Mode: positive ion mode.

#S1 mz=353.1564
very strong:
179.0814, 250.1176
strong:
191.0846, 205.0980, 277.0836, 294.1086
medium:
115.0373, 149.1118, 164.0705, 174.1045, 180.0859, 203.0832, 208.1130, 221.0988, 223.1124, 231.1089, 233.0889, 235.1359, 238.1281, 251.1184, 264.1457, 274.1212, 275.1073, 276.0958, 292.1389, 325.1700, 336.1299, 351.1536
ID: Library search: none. Formula: undetermined. Losses from the precursor: NH3 to 336.1299. Retention time: 2.3 min.

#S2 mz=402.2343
very strong:
253.1550 [C13H21N2O3+], 312.2016 [C14H26N5O3+], 402.2344 [precursor]
strong:
163.1221 [C10H15N2+], 217.1320, 222.1696, 235.1441 [C13H19N2O2+], 260.1387 [C14H18N3O2+], 295.1749 [C14H23N4O3+], 313.2023, 343.1861 [C16H27N2O6+], 350.1752, 367.1954 [C17H27N4O5+], 384.2243 [C17H30N5O5+], 385.2081 [C17H29N4O6+]
medium:
130.0567, 205.1395, 218.1344, 223.1731, 247.1489, 254.1575, 259.1503, 277.1595, 278.1510, 294.1935 [C14H24N5O2+], 307.1643 [C16H23N2O4+], 331.1736, 344.1900
ID: C17H32N5O6+; most likely C17H31N5O6 as [M+H]+. No structure assigned. Retention time: 2.2 min.

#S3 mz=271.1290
very strong:
133.0750 [C8H9N2+], 147.0920 [C9H11N2+], 159.0936, 162.0783 [C9H10N2O+•], 163.0854 [C9H11N2O+], 163.1230 [C10H15N2+], 175.1224 [C11H15N2+], 217.1324, 235.1443, 253.1541
strong:
107.0604 [C6H7N2+], 108.0453 [C6H6NO+], 120.0747, 134.0833 [C8H10N2+•], 135.0913 [C8H11N2+], 145.0756 [C9H9N2+], 161.0711 [C9H9N2O+], 161.1048, 175.0874 [C10H11N2O+], 181.0968 [C9H13N2O2+], 189.1009 [C11H13N2O+], 189.1381, 193.0960 [C10H13N2O2+], 199.1068 [C9H15N2O3+], 207.1125 [C11H15N2O2+], 269.1482, 269.1864, 271.1260 [precursor]
ID: C12H19N2O5+; most likely C12H18N2O5 as [M+H]+. No structure assigned. Retention time: 1.8 min.
Ranked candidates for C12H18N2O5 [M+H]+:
OCC(O)C=Cc1cnc(CC(O)C(O)CO)cn1, p=0.12
other, p=0.88

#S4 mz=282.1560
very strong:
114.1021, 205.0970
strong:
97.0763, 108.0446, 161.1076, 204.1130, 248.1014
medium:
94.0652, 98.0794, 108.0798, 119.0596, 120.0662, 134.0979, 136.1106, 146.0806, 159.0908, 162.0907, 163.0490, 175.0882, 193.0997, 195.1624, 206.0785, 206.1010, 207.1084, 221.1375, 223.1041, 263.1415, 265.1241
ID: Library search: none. Formula candidates: C12H20N5O3+, score 0.23. Fragments with one fitting formula: 146.0806 C6H12NO3+, 97.0763 C5H9N2+, 94.0652 C6H8N+. Retention time: 1.9 min.

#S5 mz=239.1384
very strong:
135.0905 [C8H11N2+], 179.0816 [C9H11N2O2+]
strong:
87.0431 [C4H7O2+], 92.0538, 94.0673, 103.0542 [C8H7+], 106.0658 [C7H8N+], 108.0426, 108.0819 [C7H10N+], 109.0754 [C6H9N2+], 117.0552 [C5H9O3+], 118.0648 [C8H8N+], 119.0754, 120.0803 [C8H10N+], 123.0539, 133.0748 [C8H9N2+], 138.0538 [C7H8NO2+], 145.0715, 146.0932, 147.0912 [C9H11N2+], 152.0702 [C8H10NO2+], 162.0527, 168.1084, 180.0938, 219.1161, 221.1282 [C12H17N2O2+], 237.1278, 239.1410 [precursor]
ID: Ion formula probably C12H19N2O3+. Retention time: 2.1 min.
Ranked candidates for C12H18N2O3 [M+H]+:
N-[3-[bis(2-hydroxyethyl)amino]phenyl]acetamide, CC(=O)Nc1cccc(N(CCO)CCO)c1, p=0.15
other, p=0.85

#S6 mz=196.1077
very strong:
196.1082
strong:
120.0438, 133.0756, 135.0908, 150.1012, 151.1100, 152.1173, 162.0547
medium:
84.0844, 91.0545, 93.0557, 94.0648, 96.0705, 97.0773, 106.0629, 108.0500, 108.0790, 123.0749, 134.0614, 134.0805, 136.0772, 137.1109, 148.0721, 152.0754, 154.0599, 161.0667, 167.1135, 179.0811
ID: C9H14N3O2+; most likely C9H13N3O2 as [M+H]+. No structure assigned. Retention time: 1.9 min.

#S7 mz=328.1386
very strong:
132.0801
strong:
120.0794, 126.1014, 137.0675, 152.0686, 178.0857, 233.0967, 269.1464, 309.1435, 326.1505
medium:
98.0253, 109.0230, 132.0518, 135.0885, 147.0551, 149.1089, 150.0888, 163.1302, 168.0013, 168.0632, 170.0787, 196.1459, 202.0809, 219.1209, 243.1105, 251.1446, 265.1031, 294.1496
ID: Composition C15H22NO7+; not identified further. This scan alone may not settle the call. Retention time: 2.1 min.

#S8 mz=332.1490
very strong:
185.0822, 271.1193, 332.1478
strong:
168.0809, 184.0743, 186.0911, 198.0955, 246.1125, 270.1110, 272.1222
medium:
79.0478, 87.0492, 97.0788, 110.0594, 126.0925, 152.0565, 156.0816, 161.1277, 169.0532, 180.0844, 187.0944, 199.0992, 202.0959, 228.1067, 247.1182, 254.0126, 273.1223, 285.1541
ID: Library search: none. Formula: undetermined. Losses from the precursor: C6H10O4 to 186.0911. Fragments with one fitting formula: 156.0816 C11H10N+. Retention time: 2.3 min.

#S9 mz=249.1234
very strong:
163.0864 [C9H11N2O+]
strong:
145.0757 [C9H9N2+], 146.0831 [C9H10N2+•], 164.0899, 249.1231 [precursor]
medium:
87.0441 [C4H7O2+], 92.0499 [C6H6N+], 110.0635, 117.0915 [C6H13O2+], 118.0670, 119.0684, 132.0710, 133.0754 [C8H9N2+], 136.1125 [C9H14N+], 138.0213, 146.0581, 147.0929, 148.0778, 157.0782, 161.8730, 162.0757, 173.0710 [C10H9N2O+], 175.0859 [C10H11N2O+], 176.1026, 187.0969, 189.0996, 201.1109, 203.1227
ID: C13H17N2O3+; most likely C13H16N2O3 as [M+H]+. No structure assigned. Retention time: 2.3 min.

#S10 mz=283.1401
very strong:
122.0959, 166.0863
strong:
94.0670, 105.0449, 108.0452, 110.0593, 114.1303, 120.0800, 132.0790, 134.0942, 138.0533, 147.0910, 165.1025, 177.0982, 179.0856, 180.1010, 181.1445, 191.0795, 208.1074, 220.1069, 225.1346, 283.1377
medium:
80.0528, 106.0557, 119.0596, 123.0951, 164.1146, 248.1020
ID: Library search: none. Formula candidates: C12H19N4O4+, score 0.16. Losses from the precursor: H2O + NH3 to 248.1020, C2H5NO2 to 208.1074. Fragments with one fitting formula: 122.0959 C8H12N+, 108.0452 C6H6NO+. Retention time: 2.0 min.

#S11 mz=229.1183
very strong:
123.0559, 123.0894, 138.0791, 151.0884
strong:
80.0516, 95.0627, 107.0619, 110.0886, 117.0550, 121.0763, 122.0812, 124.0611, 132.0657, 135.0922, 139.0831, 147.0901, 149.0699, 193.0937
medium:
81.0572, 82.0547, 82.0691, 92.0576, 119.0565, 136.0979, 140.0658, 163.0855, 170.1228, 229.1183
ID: C10H17N2O4+; most likely C10H16N2O4 as [M+H]+. No structure assigned. Retention time: 1.7 min.

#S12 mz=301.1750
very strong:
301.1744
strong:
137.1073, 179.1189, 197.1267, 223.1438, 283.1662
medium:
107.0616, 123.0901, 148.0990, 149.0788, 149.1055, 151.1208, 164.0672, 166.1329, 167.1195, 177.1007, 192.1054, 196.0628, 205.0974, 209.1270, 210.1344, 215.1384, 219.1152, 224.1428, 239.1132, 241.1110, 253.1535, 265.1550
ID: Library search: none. Formula: undetermined. Losses from the precursor: 2 H2O to 265.1550. Fragments with one fitting formula: 137.1073 C8H13N2+. Retention time: 1.8 min.

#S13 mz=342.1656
very strong:
202.0860 [C12H12NO2+], 219.1125 [C12H15N2O2+]
strong:
150.0565, 160.0402 [C9H6NO2+], 176.1071 [C11H14NO+], 192.0663 [C10H10NO3+], 203.0886, 218.1238, 220.1133, 222.0760 [C11H12NO4+], 237.1226 [C12H17N2O3+], 238.0698 [C11H12NO5+], 244.0963 [C14H14NO3+], 261.1241 [C14H17N2O3+], 265.1185 [C13H17N2O4+], 266.0666, 289.1171 [C15H17N2O4+], 290.0654
medium:
84.0813 [C5H10N+], 130.0859 [C6H12NO2+], 148.1144, 162.0890, 174.0892, 176.0727, 189.1041, 201.1016 [C12H13N2O+], 216.1013 [C13H14NO2+], 220.0590
ID: Ion formula probably C15H24N3O6+. Retention time: 1.6 min.

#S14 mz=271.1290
very strong:
131.0609 [C8H7N2+], 132.0676 [C8H8N2+•], 223.1078 [C11H15N2O3+]
strong:
89.0417, 106.0675, 133.0748 [C8H9N2+], 135.0897, 136.0945, 145.0739, 146.0831 [C9H10N2+•], 147.0920 [C9H11N2+], 157.0783, 159.0898, 161.0739, 162.0839, 163.0865 [C9H11N2O+], 171.0250, 175.0871 [C10H11N2O+], 179.1560, 189.1021 [C11H13N2O+], 190.1073 [C8H16NO4+], 192.0699, 201.1064, 205.0928, 217.0941, 235.0954, 253.1180 [C12H17N2O4+], 254.1172
ID: Ion formula probably C12H19N2O5+. Retention time: 2.3 min.
Ranked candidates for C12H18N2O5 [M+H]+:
6-(phenylhydrazinylidene)hexane-1,2,3,4,5-pentol, OCC(O)C(O)C(O)C(O)C=NNc1ccccc1, p=0.19
5-(phenylhydrazinylidene)hexane-1,2,3,4,6-pentol, OCC(=NNc1ccccc1)C(O)C(O)C(O)CO, p=0.10
other, p=0.71

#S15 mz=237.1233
very strong:
145.0757 [C9H9N2+], 159.0915 [C10H11N2+]
strong:
146.0824, 173.1073 [C11H13N2+], 189.1014 [C11H13N2O+], 201.1019 [C12H13N2O+], 219.1116 [C12H15N2O2+], 237.1222 [precursor]
medium:
91.0565, 117.0576, 118.0658 [C8H8N+], 130.0660 [C9H8N+], 131.0635, 132.0664 [C5H10NO3+], 133.0735, 144.0679, 147.0899, 148.0936, 157.0762 [C10H9N2+], 158.0822 [C7H12NO3+], 160.0952, 170.0823 [C8H12NO3+], 171.0916 [C11H11N2+], 172.0970 [C8H14NO3+], 174.1108, 175.0863 [C10H11N2O+], 202.1037, 220.1147
ID: C12H17N2O3+; most likely C12H16N2O3 as [M+H]+. No structure assigned. Retention time: 1.6 min.

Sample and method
Organism or sample type: Solanum tuberosum
Acquired on: maXis Impact
Strain: Atlantic
Material: potato tuber
Method: C18 reversed-phase, positive polarity, maXis Impact
Flesh color: White
Treatment: Fries
Dataset: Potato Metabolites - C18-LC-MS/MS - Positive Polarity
